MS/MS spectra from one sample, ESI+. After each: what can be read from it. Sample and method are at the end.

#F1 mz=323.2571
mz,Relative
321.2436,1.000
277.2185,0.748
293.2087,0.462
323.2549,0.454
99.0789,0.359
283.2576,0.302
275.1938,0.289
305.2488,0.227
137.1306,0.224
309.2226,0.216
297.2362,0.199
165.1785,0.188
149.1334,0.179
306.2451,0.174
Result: Ion formula C20H35O3+; adduct and structure open. RT = 6.5 min

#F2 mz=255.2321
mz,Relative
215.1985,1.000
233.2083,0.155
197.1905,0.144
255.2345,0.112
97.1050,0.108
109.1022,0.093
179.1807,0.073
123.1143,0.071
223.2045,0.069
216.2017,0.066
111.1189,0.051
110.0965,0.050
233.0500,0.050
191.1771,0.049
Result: C16H31O2+; most likely C16H30O2 as [M+H]+. No structure assigned. A better scan would help confirm this. RT = 6.5 min.
Peaks: 255.2345: precursor; 223.2045: C15H27O+ (loss of CH4O); 215.1985: C13H27O2+ (loss of C3H4); 197.1905: C13H25O+ (loss of C3H6O); 109.1022: C8H13+

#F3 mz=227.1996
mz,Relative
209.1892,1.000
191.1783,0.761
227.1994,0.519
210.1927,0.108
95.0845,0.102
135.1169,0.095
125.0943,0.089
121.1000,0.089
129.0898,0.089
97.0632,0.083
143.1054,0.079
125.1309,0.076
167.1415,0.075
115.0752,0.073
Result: [M+H]+ of C14H26O2; a weak lead is delta-Tetradecalactone, CCCCCCCCCC1CCCC(=O)O1 or something close to it. RT = 6.5 min.
Possible structures for C14H26O2 [M+H]+ (probability): delta-Tetradecalactone, CCCCCCCCCC1CCCC(=O)O1: 0.36; gamma-Tetradecalactone, CCCCCCCCCCC1CCC(=O)O1: 0.07; 8-heptyloxocan-2-one, CCCCCCCC1CCCCCC(=O)O1: 0.04; something else: 0.53
Peaks: 227.1994: precursor; 209.1892: C14H25O+ (loss of H2O); 191.1783: C14H23+ (loss of 2 H2O); 167.1415: C11H19O+ (loss of C3H8O); 143.1054: C8H15O2+ (loss of C6H12); 129.0898: C7H13O2+ (loss of C7H14); 121.1000: C9H13+; 115.0752: C6H11O2+; 95.0845: C7H11+

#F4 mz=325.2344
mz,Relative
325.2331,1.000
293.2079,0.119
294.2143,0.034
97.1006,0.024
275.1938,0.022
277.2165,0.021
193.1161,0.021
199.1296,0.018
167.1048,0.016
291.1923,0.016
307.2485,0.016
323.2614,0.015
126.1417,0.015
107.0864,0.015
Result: Mass differences fit CH4O to 293.2079. Low-mass fragments fit 107.0864 C8H11+, 97.1006 C7H13+. RT = 6.5 min

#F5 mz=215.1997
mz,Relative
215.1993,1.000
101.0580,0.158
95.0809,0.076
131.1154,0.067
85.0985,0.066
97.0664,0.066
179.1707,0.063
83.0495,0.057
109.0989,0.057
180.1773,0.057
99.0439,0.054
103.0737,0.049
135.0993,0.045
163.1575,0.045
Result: C13H27O2+; most likely C13H26O2 as [M+H]+. No structure assigned. RT = 6.5 min

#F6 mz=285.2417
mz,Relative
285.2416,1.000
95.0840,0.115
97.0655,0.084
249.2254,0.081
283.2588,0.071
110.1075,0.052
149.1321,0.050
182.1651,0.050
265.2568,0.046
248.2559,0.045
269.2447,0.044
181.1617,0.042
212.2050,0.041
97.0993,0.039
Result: Ion formula probably C17H33O3+. RT = 6.5 min

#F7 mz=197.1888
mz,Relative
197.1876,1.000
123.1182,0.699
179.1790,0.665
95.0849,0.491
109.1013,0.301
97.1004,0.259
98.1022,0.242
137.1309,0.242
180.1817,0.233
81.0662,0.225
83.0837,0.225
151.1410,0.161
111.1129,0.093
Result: Mass differences fit H2O to 179.1790. Low-mass fragments fit 109.1013 C8H13+, 97.1004 C7H13+. RT = 6.5 min

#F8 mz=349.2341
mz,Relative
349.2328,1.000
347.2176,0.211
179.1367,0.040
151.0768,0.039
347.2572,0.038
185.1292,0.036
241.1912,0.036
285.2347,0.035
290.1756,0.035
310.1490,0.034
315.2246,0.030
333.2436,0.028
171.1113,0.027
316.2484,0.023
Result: Ion formula probably C19H34NaO4+. This ion alone may not settle the call. RT = 6.6 min

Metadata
Source: Homo sapiens
MS platform: maXis
Preparation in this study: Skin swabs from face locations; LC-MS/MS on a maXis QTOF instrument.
Time: day 1, 4 hours after first use
Treatment: Colgate facial cleanser
Material: facial skin swab
Dataset: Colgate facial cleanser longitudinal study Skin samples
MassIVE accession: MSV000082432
